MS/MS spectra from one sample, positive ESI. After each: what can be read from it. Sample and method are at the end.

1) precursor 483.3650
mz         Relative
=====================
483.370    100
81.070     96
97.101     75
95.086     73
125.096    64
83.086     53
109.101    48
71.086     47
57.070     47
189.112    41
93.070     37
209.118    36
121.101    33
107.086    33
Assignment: Low-mass fragments fit 109.101 C8H13+, 107.086 C8H11+, 97.101 C7H13+, 95.086 C7H11+, 93.070 C7H9+, 83.086 C6H11+, 81.070 C6H9+, 71.086 C5H11+, 57.070 C4H9+. Candidate ion formulas, none certain: C28H51O6+ (100% of fragment height). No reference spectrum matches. Retention time: 349 s.

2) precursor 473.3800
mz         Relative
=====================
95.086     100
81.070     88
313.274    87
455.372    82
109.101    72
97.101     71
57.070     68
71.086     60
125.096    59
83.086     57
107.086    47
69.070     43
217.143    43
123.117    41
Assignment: Low-mass fragments fit 123.117 C9H15+, 109.101 C8H13+, 107.086 C8H11+, 97.101 C7H13+, 95.086 C7H11+, 83.086 C6H11+, 81.070 C6H9+, 71.086 C5H11+, 69.070 C5H9+, 57.070 C4H9+. Formula: undetermined. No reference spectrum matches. Retention time: 350 s.

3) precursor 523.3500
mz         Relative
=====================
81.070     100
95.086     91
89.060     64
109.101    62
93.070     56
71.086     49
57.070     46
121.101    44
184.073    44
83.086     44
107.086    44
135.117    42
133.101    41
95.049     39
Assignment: Low-mass fragments fit 135.117 C10H15+, 109.101 C8H13+, 107.086 C8H11+, 95.086 C7H11+, 93.070 C7H9+, 89.060 C4H9O2+, 83.086 C6H11+, 81.070 C6H9+, 71.086 C5H11+, 57.070 C4H9+. Often a marker: 89.060 (polyethylene glycol unit); isomers are possible. Formula: undetermined. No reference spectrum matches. Retention time: 348 s.

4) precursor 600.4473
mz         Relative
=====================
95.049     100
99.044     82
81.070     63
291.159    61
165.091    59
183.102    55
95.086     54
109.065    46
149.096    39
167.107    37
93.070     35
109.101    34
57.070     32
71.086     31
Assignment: C33H62NO8+; most likely C33H58O8 as [M+NH4]+. No structure assigned. A better scan would help confirm this. Retention time: 348 s.
Peaks:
  291.159 C17H23O4+
  183.102 C10H15O3+
  167.107 C10H15O2+
  165.091 C10H13O2+
  149.096 C10H13O+
  109.101 C8H13+
  109.065 C7H9O+
  99.044 C5H7O2+
  95.086 C7H11+
  95.049 C6H7O+
  93.070 C7H9+
  81.070 C6H9+
  71.086 C5H11+
  57.070 C4H9+

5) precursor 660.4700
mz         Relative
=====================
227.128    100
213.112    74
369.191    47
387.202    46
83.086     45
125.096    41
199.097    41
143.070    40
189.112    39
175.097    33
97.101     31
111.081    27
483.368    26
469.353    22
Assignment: Ion formula probably C35H66NO10+. Retention time: 348 s.
Peaks:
  483.368 C28H51O6+
  469.353 C27H49O6+
  387.202 C19H31O8+
  227.128 C12H19O4+
  213.112 C11H17O4+
  199.097 C10H15O4+
  189.112 C9H17O4+
  175.097 C8H15O4+
  143.070 C7H11O3+
  111.081 C7H11O+
  97.101 C7H13+
  83.086 C6H11+

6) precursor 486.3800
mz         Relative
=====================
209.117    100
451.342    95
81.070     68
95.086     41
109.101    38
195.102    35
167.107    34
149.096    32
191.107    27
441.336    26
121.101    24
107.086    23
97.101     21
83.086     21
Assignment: Ion formula probably C27H52NO6+. A better scan would help confirm this. Retention time: 349 s.
Peaks:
  451.342 C27H47O5+ (H2O + NH3 lost)
  209.117 C12H17O3+
  195.102 C11H15O3+
  191.107 C12H15O2+
  167.107 C10H15O2+
  149.096 C10H13O+
  109.101 C8H13+
  107.086 C8H11+
  97.101 C7H13+
  95.086 C7H11+
  83.086 C6H11+
  81.070 C6H9+

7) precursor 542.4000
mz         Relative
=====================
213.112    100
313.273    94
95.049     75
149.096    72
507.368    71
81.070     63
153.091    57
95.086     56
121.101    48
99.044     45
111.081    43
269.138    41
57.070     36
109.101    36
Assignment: Low-mass fragments fit 109.101 C8H13+, 95.086 C7H11+, 81.070 C6H9+, 57.070 C4H9+. Formula: undetermined. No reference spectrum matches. Retention time: 350 s.

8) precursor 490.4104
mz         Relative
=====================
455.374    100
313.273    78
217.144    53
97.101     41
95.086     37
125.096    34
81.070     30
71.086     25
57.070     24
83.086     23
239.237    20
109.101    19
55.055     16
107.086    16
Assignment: Ion formula probably C27H56NO6+. Retention time: 350 s.
Peaks:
  455.374 C27H51O5+ (H2O + NH3 lost)
  313.273 C19H37O3+
  239.237 C16H31O+
  217.144 C11H21O4+
  109.101 C8H13+
  107.086 C8H11+
  97.101 C7H13+
  95.086 C7H11+
  83.086 C6H11+
  81.070 C6H9+
  71.086 C5H11+
  57.070 C4H9+
  55.055 C4H7+

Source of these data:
Organism or sample type: Homo sapiens
MS platform: Q Exactive
Sample metadata: method: C18 positive ESI, Q Exactive; extract: ethanol-water (9:1); material: vagina; clinical group: healthy
Study: Amerindians UrbanizationGradient
